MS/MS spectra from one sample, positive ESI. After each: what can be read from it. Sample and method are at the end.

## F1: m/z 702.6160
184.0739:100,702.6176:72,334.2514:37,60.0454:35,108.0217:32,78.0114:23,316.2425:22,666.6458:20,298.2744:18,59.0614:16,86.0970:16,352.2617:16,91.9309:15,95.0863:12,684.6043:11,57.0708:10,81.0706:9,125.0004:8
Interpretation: Precursor loses HCl to 666.6458. Fragments with one fitting formula: 95.0863 C7H11+, 86.0970 C5H12N+, 81.0706 C6H9+, 60.0454 C2H6NO+, 59.0614 C2H7N2+, 57.0708 C4H9+. Observed at 15.2 min.

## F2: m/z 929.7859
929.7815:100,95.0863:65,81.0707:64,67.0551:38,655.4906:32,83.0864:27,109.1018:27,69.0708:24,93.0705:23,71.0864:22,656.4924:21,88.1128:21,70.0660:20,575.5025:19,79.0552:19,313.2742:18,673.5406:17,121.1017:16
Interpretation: Fragments with one fitting formula: 121.1017 C9H13+, 109.1018 C8H13+, 95.0863 C7H11+, 93.0705 C7H9+, 88.1128 C5H14N+, 83.0864 C6H11+, 81.0707 C6H9+, 79.0552 C6H7+, 71.0864 C5H11+, 70.0660 C4H8N+, 69.0708 C5H9+, 67.0551 C5H7+. Commonly read as 70.0660 (proline immonium), though other structures fit. Observed at 15.2 min.

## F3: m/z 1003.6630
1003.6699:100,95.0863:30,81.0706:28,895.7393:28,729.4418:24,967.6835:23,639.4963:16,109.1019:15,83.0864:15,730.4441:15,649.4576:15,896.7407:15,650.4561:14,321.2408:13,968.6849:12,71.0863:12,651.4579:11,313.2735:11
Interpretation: Fragments with one fitting formula: 109.1019 C8H13+, 95.0863 C7H11+, 83.0864 C6H11+, 81.0706 C6H9+, 71.0863 C5H11+. Observed at 15.2 min.

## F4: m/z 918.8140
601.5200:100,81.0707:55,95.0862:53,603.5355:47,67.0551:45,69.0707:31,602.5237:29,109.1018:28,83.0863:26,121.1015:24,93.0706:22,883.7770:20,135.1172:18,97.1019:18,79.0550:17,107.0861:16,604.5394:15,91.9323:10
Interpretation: Best ion formula, uncertain: C57H108NO7+. Observed at 15.2 min.
Peak assignments: 67.0551 C5H7+; 69.0707 C5H9+; 79.0550 C6H7+; 81.0707 C6H9+; 83.0863 C6H11+; 93.0706 C7H9+; 95.0862 C7H11+; 97.1019 C7H13+; 107.0861 C8H11+; 109.1018 C8H13+; 121.1015 C9H13+; 135.1172 C10H15+; 601.5200 C39H69O4+; 603.5355 C39H71O4+; 883.7770 C57H103O6+ loss of H2O + NH3

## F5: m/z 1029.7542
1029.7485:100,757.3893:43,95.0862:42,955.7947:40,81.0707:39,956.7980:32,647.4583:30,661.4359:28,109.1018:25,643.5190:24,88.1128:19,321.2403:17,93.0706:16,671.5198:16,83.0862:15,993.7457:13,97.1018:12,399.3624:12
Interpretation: Fragments with one fitting formula: 109.1018 C8H13+, 97.1018 C7H13+, 95.0862 C7H11+, 93.0706 C7H9+, 88.1128 C5H14N+, 83.0862 C6H11+, 81.0707 C6H9+. Observed at 15.2 min.

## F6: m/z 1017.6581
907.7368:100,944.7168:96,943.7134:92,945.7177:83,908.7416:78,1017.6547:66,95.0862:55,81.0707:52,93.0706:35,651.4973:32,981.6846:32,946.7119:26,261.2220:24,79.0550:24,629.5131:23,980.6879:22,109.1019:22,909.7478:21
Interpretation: Precursor loses HCl to 981.6846. Fragments with one fitting formula: 109.1019 C8H13+, 95.0862 C7H11+, 93.0706 C7H9+, 81.0707 C6H9+, 79.0550 C6H7+. Observed at 15.2 min.

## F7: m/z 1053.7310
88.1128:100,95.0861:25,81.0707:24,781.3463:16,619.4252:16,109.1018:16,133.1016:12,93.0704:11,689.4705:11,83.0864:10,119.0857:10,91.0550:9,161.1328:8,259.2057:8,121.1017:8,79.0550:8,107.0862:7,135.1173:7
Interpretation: Fragments with one fitting formula: 161.1328 C12H17+, 135.1173 C10H15+, 133.1016 C10H13+, 121.1017 C9H13+, 119.0857 C9H11+, 109.1018 C8H13+, 107.0862 C8H11+, 95.0861 C7H11+, 93.0704 C7H9+, 91.0550 C7H7+, 88.1128 C5H14N+, 83.0864 C6H11+, 81.0707 C6H9+, 79.0550 C6H7+. Observed at 15.2 min.

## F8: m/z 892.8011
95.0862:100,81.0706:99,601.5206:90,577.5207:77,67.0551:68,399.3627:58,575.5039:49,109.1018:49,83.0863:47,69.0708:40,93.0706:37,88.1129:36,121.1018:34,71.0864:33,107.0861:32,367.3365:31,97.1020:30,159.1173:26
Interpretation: Best ion formula, uncertain: C55H106NO7+. Observed at 15.2 min.
Peak assignments: 67.0551 C5H7+; 69.0708 C5H9+; 71.0864 C5H11+; 81.0706 C6H9+; 83.0863 C6H11+; 93.0706 C7H9+; 95.0862 C7H11+; 97.1020 C7H13+; 107.0861 C8H11+; 109.1018 C8H13+; 121.1018 C9H13+; 159.1173 C12H15+; 367.3365 C27H43+; 399.3627 C28H47O+; 575.5039 C37H67O4+; 577.5207 C37H69O4+

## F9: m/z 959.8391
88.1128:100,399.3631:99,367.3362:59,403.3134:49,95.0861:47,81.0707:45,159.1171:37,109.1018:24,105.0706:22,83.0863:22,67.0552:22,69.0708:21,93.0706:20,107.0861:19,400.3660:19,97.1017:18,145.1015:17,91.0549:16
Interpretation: Best ion formula, uncertain: C59H111N2O7+. Another ion of the same compound would help confirm this. Observed at 15.2 min.
Peak assignments: 67.0552 C5H7+; 69.0708 C5H9+; 81.0707 C6H9+; 83.0863 C6H11+; 88.1128 C5H14N+; 91.0549 C7H7+; 93.0706 C7H9+; 95.0861 C7H11+; 97.1017 C7H13+; 105.0706 C8H9+; 107.0861 C8H11+; 109.1018 C8H13+; 145.1015 C11H13+; 159.1171 C12H15+; 403.3134 C28H39N2+

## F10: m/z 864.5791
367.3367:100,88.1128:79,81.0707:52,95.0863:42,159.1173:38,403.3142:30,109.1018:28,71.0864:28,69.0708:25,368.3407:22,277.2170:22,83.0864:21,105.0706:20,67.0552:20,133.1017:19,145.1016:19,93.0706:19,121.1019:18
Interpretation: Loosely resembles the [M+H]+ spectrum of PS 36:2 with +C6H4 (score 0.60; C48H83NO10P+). Fragments with one fitting formula: 159.1173 C12H15+, 145.1016 C11H13+, 133.1017 C10H13+, 121.1019 C9H13+, 109.1018 C8H13+, 105.0706 C8H9+, 95.0863 C7H11+, 93.0706 C7H9+, 88.1128 C5H14N+, 83.0864 C6H11+, 81.0707 C6H9+, 71.0864 C5H11+, 69.0708 C5H9+, 67.0552 C5H7+. Observed at 15.3 min.

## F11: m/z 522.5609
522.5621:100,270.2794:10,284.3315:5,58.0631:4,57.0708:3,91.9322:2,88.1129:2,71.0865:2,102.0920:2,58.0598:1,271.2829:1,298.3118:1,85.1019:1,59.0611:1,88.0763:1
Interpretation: Likely formula C35H71NO ([M+H]+, ion C35H72NO+). Observed at 15.3 min.
Peak assignments: 57.0708 C4H9+; 71.0865 C5H11+; 85.1019 C6H13+; 88.0763 C4H10NO+; 88.1129 C5H14N+; 102.0920 C5H12NO+; 270.2794 C17H36NO+; 284.3315 C19H42N+; 298.3118 C19H40NO+; 522.5621 precursor
Structure candidates for C35H71NO [M+H]+, most likely first: 0.18 CCCCCCCCCCCCCCCCCCN(C)C(=O)CCCCCCCCCCCCCCC (in silico); 0.03 N-octadecylheptadecanamide, CCCCCCCCCCCCCCCCCCNC(=O)CCCCCCCCCCCCCCCC; 0.79 not listed

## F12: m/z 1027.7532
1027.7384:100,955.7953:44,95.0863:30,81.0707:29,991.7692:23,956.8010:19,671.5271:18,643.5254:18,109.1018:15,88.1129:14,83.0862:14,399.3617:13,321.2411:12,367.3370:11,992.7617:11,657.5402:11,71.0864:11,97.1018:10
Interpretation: Fragments with one fitting formula: 109.1018 C8H13+, 97.1018 C7H13+, 95.0863 C7H11+, 88.1129 C5H14N+, 83.0862 C6H11+, 81.0707 C6H9+, 71.0864 C5H11+. Observed at 15.3 min.

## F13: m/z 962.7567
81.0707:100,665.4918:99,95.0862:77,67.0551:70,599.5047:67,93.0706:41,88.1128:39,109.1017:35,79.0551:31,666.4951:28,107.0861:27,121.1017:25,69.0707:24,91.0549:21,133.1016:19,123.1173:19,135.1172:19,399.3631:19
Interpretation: Fragments with one fitting formula: 135.1172 C10H15+, 133.1016 C10H13+, 123.1173 C9H15+, 121.1017 C9H13+, 109.1017 C8H13+, 107.0861 C8H11+, 95.0862 C7H11+, 93.0706 C7H9+, 91.0549 C7H7+, 88.1128 C5H14N+, 81.0707 C6H9+, 79.0551 C6H7+, 69.0707 C5H9+, 67.0551 C5H7+. Commonly read as 91.0549 (benzyl or tropylium), though other structures fit. Observed at 15.3 min.

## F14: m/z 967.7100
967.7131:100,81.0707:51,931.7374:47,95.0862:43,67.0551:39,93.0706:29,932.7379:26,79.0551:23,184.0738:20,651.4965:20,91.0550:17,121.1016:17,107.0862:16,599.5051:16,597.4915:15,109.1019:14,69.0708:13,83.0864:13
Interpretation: Precursor loses HCl to 931.7374. Fragments with one fitting formula: 121.1016 C9H13+, 109.1019 C8H13+, 107.0862 C8H11+, 95.0862 C7H11+, 93.0706 C7H9+, 91.0550 C7H7+, 83.0864 C6H11+, 81.0707 C6H9+, 79.0551 C6H7+, 69.0708 C5H9+, 67.0551 C5H7+. Commonly read as 91.0550 (benzyl or tropylium), though other structures fit. Observed at 15.3 min.

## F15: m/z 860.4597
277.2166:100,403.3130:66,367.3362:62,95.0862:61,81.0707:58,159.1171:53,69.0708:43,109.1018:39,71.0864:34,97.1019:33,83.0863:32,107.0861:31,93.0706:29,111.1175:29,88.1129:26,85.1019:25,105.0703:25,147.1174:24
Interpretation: Fragments with one fitting formula: 159.1171 C12H15+, 147.1174 C11H15+, 111.1175 C8H15+, 109.1018 C8H13+, 107.0861 C8H11+, 105.0703 C8H9+, 97.1019 C7H13+, 95.0862 C7H11+, 93.0706 C7H9+, 88.1129 C5H14N+, 85.1019 C6H13+, 83.0863 C6H11+, 81.0707 C6H9+, 71.0864 C5H11+, 69.0708 C5H9+. Observed at 15.3 min.

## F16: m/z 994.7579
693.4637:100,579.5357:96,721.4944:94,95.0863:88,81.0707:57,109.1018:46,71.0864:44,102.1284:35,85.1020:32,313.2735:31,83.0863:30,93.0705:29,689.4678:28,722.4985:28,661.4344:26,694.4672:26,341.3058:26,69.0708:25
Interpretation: Fragments with one fitting formula: 109.1018 C8H13+, 102.1284 C6H16N+, 95.0863 C7H11+, 93.0705 C7H9+, 85.1020 C6H13+, 83.0863 C6H11+, 81.0707 C6H9+, 71.0864 C5H11+, 69.0708 C5H9+. Observed at 15.3 min.

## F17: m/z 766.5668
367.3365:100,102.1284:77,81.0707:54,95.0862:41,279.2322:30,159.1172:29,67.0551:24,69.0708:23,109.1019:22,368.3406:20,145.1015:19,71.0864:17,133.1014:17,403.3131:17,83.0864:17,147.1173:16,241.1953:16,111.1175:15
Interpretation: Fragments with one fitting formula: 159.1172 C12H15+, 147.1173 C11H15+, 145.1015 C11H13+, 133.1014 C10H13+, 111.1175 C8H15+, 109.1019 C8H13+, 102.1284 C6H16N+, 95.0862 C7H11+, 83.0864 C6H11+, 81.0707 C6H9+, 71.0864 C5H11+, 69.0708 C5H9+, 67.0551 C5H7+. Observed at 15.3 min.

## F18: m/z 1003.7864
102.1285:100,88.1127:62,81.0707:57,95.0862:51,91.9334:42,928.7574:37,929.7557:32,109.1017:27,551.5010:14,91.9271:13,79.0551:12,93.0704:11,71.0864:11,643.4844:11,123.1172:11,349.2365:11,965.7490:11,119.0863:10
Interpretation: Precursor loses C2H5NO2 to 928.7574. Fragments with one fitting formula: 123.1172 C9H15+, 119.0863 C9H11+, 109.1017 C8H13+, 102.1285 C6H16N+, 95.0862 C7H11+, 93.0704 C7H9+, 88.1127 C5H14N+, 81.0707 C6H9+, 79.0551 C6H7+, 71.0864 C5H11+. Observed at 15.3 min.

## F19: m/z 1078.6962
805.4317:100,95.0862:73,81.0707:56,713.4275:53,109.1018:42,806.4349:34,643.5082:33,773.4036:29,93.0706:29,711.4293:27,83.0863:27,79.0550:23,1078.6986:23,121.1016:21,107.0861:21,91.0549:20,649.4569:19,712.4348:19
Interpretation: Fragments with one fitting formula: 121.1016 C9H13+, 109.1018 C8H13+, 107.0861 C8H11+, 95.0862 C7H11+, 93.0706 C7H9+, 91.0549 C7H7+, 83.0863 C6H11+, 81.0707 C6H9+, 79.0550 C6H7+. Commonly read as 91.0549 (benzyl or tropylium), though other structures fit. Observed at 15.3 min.

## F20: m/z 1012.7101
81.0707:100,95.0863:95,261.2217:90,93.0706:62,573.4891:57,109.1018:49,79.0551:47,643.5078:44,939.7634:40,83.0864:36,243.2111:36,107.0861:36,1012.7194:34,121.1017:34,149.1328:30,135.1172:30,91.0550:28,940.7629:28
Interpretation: Fragments with one fitting formula: 149.1328 C11H17+, 135.1172 C10H15+, 121.1017 C9H13+, 109.1018 C8H13+, 107.0861 C8H11+, 95.0863 C7H11+, 93.0706 C7H9+, 91.0550 C7H7+, 83.0864 C6H11+, 81.0707 C6H9+, 79.0551 C6H7+. Commonly read as 91.0550 (benzyl or tropylium), though other structures fit. Observed at 15.3 min.

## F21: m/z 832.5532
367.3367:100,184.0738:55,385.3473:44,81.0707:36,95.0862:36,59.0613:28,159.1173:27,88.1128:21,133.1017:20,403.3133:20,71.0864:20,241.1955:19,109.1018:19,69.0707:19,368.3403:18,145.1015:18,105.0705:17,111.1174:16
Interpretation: Fragments with one fitting formula: 159.1173 C12H15+, 145.1015 C11H13+, 133.1017 C10H13+, 111.1174 C8H15+, 109.1018 C8H13+, 105.0705 C8H9+, 95.0862 C7H11+, 88.1128 C5H14N+, 81.0707 C6H9+, 71.0864 C5H11+, 69.0707 C5H9+, 59.0613 C2H7N2+. Observed at 15.3 min.

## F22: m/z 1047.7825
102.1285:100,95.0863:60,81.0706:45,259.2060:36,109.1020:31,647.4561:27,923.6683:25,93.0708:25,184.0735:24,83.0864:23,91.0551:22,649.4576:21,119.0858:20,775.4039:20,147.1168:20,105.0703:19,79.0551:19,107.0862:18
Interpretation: Fragments with one fitting formula: 119.0858 C9H11+, 109.1020 C8H13+, 107.0862 C8H11+, 105.0703 C8H9+, 102.1285 C6H16N+, 95.0863 C7H11+, 93.0708 C7H9+, 91.0551 C7H7+, 83.0864 C6H11+, 81.0706 C6H9+, 79.0551 C6H7+. Commonly read as 91.0551 (benzyl or tropylium), though other structures fit. Observed at 15.3 min.

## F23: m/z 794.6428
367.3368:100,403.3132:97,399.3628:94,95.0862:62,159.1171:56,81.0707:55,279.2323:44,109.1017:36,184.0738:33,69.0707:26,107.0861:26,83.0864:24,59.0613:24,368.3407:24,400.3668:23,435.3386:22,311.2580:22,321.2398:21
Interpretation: Fragments with one fitting formula: 109.1017 C8H13+, 107.0861 C8H11+, 95.0862 C7H11+, 83.0864 C6H11+, 81.0707 C6H9+, 69.0707 C5H9+, 59.0613 C2H7N2+. Observed at 15.3 min.

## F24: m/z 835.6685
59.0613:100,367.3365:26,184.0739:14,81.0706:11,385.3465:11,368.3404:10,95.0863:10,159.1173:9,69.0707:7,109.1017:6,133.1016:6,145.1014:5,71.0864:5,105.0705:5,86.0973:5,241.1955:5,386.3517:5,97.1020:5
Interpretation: Likely the lipid SM 42:2;O2 (C47H93N2O6P, [M+Na]+). Another ion of the same compound would help confirm this. Observed at 15.3 min.
Peak assignments: 59.0613 C2H7N2+; 69.0707 C5H9+; 71.0864 C5H11+; 81.0706 C6H9+; 86.0973 C5H12N+; 95.0863 C7H11+; 97.1020 C7H13+; 105.0705 C8H9+; 109.1017 C8H13+; 133.1016 C10H13+; 145.1014 C11H13+; 159.1173 C12H15+

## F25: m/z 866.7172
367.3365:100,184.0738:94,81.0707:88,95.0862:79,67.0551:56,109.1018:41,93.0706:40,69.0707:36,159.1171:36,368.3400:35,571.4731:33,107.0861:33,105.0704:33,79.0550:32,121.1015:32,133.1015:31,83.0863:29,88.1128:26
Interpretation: Fragments with one fitting formula: 133.1015 C10H13+, 121.1015 C9H13+, 109.1018 C8H13+, 107.0861 C8H11+, 105.0704 C8H9+, 95.0862 C7H11+, 93.0706 C7H9+, 88.1128 C5H14N+, 83.0863 C6H11+, 81.0707 C6H9+, 79.0550 C6H7+, 69.0707 C5H9+, 67.0551 C5H7+. Observed at 15.3 min.

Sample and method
Organism or sample type: Homo sapiens
Instrument: Q-Exactive
Preparation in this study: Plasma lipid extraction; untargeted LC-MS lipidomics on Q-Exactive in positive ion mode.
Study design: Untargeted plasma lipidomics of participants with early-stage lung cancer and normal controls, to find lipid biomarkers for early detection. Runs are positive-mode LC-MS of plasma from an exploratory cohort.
Material: plasma
Method: positive mode LC-MS, Q-Exactive
Clinical group: early-stage lung cancer
Data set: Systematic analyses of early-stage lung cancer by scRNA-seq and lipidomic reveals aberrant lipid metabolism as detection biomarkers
